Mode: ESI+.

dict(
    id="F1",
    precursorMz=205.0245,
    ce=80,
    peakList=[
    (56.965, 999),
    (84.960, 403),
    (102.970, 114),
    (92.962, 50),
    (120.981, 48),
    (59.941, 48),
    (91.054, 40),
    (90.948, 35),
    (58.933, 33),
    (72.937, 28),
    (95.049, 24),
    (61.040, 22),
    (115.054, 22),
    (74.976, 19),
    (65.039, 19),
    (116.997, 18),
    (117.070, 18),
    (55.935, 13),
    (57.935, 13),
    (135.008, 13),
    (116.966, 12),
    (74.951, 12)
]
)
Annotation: Likely inorganic or metal-containing ion.

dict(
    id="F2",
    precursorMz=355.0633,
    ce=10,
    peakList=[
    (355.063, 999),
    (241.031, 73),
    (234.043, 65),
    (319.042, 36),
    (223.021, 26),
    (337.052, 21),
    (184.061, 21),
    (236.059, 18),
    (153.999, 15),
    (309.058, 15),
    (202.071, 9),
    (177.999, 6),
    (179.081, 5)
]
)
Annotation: Mass differences fit H2O to 337.052, 2 H2O to 319.042, CH2O2 to 309.058, C5H8O4 to 223.021. Ranked ion formulas (unconfirmed): C11H19N2O7S2+, score 0.76. If right, neutral C11H18N2O7S2, [M+H]+. Under C11H19N2O7S2+: main product ions: 337.052 C11H17N2O6S2+, 319.042 C11H15N2O5S2+, 309.058 C10H17N2O5S2+, 241.031 C6H13N2O4S2+, 236.059 C8H14NO5S+, 234.043 C8H12NO5S+, 223.021 C6H11N2O3S2+, 202.071 C8H12NO5+, 184.061 C8H10NO4+, 179.081 C9H11N2O2+. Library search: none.

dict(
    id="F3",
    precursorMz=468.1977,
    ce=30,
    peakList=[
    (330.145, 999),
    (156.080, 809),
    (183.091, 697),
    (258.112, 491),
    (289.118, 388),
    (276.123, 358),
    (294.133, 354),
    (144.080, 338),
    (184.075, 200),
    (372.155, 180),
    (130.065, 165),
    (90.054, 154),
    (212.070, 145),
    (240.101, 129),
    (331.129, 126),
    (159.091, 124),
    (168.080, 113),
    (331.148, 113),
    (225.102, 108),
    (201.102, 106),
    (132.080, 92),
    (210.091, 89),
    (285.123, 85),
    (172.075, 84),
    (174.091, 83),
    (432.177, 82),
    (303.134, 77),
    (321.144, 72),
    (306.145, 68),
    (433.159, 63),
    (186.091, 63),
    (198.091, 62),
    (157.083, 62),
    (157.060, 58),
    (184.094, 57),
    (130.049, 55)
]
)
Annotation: Reads as calcium adduct ion (CaC15H37N2O10Na+).

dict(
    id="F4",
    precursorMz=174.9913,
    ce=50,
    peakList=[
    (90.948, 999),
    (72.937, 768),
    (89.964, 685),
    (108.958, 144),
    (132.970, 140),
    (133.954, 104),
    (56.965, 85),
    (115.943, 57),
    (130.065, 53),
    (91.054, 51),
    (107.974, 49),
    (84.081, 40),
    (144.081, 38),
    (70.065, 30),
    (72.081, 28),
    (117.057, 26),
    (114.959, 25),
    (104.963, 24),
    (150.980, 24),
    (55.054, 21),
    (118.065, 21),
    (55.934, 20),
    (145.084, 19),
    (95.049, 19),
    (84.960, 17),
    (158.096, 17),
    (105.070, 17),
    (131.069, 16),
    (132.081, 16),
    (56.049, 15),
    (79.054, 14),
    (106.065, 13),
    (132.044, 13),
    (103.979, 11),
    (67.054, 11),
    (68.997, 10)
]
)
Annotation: Likely inorganic or metal-containing ion.

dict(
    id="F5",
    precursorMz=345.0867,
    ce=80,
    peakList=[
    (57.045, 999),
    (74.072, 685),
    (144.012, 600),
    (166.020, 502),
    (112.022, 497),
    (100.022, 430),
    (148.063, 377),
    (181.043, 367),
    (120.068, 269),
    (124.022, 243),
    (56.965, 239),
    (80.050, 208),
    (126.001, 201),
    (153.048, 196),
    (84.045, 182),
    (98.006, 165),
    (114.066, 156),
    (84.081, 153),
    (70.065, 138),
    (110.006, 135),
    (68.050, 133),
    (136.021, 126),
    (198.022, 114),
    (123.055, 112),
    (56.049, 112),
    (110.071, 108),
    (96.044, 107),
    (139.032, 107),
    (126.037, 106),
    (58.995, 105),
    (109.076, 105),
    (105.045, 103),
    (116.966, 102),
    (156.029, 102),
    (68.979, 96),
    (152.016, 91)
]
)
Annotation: Ranked ion formulas (unconfirmed): C12H17N4O6S+, score 0.54. If right, neutral C12H16N4O6S, [M+H]+. Under C12H17N4O6S+: main product ions: 198.022 C8H8NO3S+, 181.043 C8H9N2OS+, 156.029 C6H6NO4+, 153.048 C7H9N2S+, 152.016 C7H6NOS+, 144.012 C5H6NO2S+, 139.032 C6H7N2S+, 136.021 C7H6NS+, 126.037 C6H8NS+, 126.001 C5H4NOS+, 124.022 C6H6NS+, 123.055 C6H7N2O+, 114.066 C4H8N3O+, 112.022 C5H6NS+, 110.071 C5H8N3+, 110.006 C5H4NS+, 109.076 C6H9N2+, 105.045 C6H5N2+, 100.022 C4H6NS+, 98.006 C4H4NS+, 96.044 C5H6NO+, 84.081 C5H10N+, 84.045 C4H6NO+, 80.050 C5H6N+, 70.065 C4H8N+, 68.979 C3HS+, 68.050 C4H6N+, 58.995 C2H3S+, 57.045 C2H5N2+, 56.049 C3H6N+. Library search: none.

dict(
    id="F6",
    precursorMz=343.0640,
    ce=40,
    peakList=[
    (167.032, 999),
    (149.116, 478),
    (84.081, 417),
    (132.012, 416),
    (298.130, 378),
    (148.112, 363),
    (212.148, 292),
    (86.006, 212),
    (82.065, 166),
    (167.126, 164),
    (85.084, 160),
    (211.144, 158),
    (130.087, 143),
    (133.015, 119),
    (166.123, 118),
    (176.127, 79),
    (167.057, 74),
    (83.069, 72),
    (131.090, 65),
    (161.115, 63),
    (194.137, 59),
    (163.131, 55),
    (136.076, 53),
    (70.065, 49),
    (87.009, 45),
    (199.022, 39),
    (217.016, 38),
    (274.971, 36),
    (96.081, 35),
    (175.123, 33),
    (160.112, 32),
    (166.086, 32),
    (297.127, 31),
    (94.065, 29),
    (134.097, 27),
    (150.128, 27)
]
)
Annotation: Mass differences fit C6H8O6 to 167.032. Fragments with one fitting formula: 167.057 C6H7N4O2+, 136.076 C8H10NO+, 130.087 C6H12NO2+, 84.081 C5H10N+, 82.065 C5H8N+. No formula scored well. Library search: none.

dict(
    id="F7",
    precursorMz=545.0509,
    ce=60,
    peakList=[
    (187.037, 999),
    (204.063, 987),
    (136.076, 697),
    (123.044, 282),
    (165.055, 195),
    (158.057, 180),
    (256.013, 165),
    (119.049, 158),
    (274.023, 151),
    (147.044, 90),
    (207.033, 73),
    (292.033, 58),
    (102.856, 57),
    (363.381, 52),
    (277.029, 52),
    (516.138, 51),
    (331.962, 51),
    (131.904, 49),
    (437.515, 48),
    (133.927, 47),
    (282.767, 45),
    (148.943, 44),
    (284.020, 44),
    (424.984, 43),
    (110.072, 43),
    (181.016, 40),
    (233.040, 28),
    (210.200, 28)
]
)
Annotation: Fragments with one fitting formula: 136.076 C8H10NO+, 123.044 C7H7O2+, 119.049 C8H7O+. No formula scored well. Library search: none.

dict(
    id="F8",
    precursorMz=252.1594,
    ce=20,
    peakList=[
    (252.159, 999, "C14H22NO3+ precursor"),
    (88.039, 307, "C3H6NO2+"),
    (130.050, 200, "C5H8NO3+"),
    (234.149, 189, "C14H20NO2+"),
    (192.935, 86),
    (234.945, 59),
    (58.065, 52, "C3H8N+"),
    (95.085, 47, "C7H11+"),
    (81.070, 43, "C6H9+"),
    (170.044, 43),
    (84.044, 42, "C4H6NO+"),
    (234.112, 37),
    (210.958, 36),
    (109.101, 33, "C8H13+"),
    (234.076, 33),
    (57.069, 31, "C4H9+"),
    (163.005, 30),
    (114.066, 28),
    (61.039, 28),
    (99.044, 27, "C5H7O2+"),
    (234.123, 27),
    (104.106, 26, "C5H14NO+"),
    (235.107, 26),
    (234.990, 25),
    (136.061, 25),
    (121.101, 23, "C9H13+"),
    (216.979, 23),
    (188.055, 22),
    (135.116, 21, "C10H15+"),
    (84.080, 21, "C5H10N+"),
    (85.028, 21, "C4H5O2+"),
    (207.112, 21),
    (189.043, 20),
    (123.116, 20, "C9H15+"),
    (101.023, 19, "C4H5O3+"),
    (100.075, 19, "C5H10NO+")
]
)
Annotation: Best ion formula, uncertain: C14H22NO3+.

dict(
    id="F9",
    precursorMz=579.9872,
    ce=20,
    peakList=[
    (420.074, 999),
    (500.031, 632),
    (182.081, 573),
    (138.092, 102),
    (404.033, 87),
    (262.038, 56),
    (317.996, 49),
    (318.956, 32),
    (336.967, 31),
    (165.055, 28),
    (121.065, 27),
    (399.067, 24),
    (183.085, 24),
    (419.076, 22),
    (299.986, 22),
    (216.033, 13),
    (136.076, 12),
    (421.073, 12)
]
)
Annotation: Mass differences fit SO3 to 500.031. Fragments with one fitting formula: 138.092 C8H12NO+. No formula scored well. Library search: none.

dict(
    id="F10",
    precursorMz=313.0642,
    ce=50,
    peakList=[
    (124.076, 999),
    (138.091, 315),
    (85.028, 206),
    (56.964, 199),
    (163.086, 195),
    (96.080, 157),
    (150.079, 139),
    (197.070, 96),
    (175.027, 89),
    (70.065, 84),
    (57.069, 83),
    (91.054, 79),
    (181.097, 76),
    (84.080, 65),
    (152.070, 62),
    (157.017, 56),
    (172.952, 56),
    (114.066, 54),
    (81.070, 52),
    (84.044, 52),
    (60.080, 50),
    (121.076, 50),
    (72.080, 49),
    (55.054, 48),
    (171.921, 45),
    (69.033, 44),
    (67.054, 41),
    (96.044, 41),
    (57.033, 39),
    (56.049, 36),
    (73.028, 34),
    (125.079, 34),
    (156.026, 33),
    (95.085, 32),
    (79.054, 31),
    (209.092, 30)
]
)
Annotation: Fragments with one fitting formula: 96.080 C6H10N+, 85.028 C4H5O2+, 70.065 C4H8N+, 57.069 C4H9+. No formula scored well. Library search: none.

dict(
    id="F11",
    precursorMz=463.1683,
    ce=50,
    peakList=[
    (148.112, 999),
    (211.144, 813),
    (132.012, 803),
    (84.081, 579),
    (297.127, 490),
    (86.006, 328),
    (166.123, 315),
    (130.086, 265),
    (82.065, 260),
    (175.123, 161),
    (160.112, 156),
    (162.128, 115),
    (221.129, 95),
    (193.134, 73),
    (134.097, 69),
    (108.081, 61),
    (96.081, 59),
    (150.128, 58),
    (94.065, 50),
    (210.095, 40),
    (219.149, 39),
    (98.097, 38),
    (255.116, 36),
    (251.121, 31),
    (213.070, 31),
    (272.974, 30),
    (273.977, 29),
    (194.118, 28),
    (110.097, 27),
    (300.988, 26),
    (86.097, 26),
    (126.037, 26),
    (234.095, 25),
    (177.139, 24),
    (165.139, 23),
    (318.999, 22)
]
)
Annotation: Fragments with one fitting formula: 166.123 C10H16NO+, 162.128 C11H16N+, 160.112 C11H14N+, 150.128 C10H16N+, 148.112 C10H14N+, 134.097 C9H12N+, 130.086 C6H12NO2+, 108.081 C7H10N+, 96.081 C6H10N+, 94.065 C6H8N+, 84.081 C5H10N+, 82.065 C5H8N+. Ranked ion formulas (unconfirmed): C18H31N4O6S2+, score 0.15. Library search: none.

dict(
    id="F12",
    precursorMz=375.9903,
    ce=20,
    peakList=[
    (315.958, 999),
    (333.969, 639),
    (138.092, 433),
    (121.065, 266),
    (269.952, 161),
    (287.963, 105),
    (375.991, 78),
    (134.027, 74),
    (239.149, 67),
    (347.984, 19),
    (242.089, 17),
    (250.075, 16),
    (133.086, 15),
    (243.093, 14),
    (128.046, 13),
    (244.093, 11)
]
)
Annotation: Fragments with one fitting formula: 138.092 C8H12NO+, 121.065 C8H9O+. No formula scored well. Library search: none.

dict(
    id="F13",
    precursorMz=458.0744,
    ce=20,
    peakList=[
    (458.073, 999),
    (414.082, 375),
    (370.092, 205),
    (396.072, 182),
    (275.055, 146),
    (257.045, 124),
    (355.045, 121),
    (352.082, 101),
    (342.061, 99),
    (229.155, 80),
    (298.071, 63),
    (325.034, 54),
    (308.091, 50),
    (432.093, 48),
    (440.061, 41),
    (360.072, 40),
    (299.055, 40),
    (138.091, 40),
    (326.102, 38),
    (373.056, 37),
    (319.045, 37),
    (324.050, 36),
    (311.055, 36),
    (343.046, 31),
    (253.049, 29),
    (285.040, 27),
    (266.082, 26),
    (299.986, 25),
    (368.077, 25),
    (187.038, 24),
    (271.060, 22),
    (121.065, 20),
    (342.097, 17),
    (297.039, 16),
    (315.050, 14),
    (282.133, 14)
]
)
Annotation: Fragments with one fitting formula: 138.091 C8H12NO+, 121.065 C8H9O+. No formula scored well. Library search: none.

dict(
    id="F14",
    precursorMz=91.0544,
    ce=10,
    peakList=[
    (91.054, 999, "C7H7+ precursor"),
    (65.039, 18, "C5H5+"),
    (72.937, 9),
    (77.013, 6)
]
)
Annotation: Best ion formula, uncertain: C7H7+. May be an in-source fragment.

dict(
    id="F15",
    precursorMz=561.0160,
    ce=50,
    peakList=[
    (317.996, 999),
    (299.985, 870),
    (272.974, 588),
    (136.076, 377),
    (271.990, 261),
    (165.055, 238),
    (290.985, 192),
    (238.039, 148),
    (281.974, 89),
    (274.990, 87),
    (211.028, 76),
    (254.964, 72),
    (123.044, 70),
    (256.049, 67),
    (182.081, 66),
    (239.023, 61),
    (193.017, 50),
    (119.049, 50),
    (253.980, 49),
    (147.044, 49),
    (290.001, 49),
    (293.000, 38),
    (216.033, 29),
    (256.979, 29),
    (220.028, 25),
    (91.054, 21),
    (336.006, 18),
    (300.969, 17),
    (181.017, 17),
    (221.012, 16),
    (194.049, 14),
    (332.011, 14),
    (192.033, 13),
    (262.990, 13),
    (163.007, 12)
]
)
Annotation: Fragments with one fitting formula: 136.076 C8H10NO+, 123.044 C7H7O2+. No formula scored well. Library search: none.

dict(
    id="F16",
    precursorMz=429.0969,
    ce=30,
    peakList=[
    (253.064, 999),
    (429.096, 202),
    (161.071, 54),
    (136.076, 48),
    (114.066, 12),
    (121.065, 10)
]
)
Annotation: Mass differences fit C6H8O6 to 253.064. Ranked ion formulas (unconfirmed): C17H21N2O9S+, score 0.60; C20H18ClN4O5+, score 0.08. If right, neutral C17H20N2O9S, [M+H]+. Under C17H21N2O9S+: fragment formulas: 253.064 C11H13N2O3S+, 161.071 C9H9N2O+, 136.076 C8H10NO+. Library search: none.

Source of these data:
Organism listed for the study: Homo sapiens
Title: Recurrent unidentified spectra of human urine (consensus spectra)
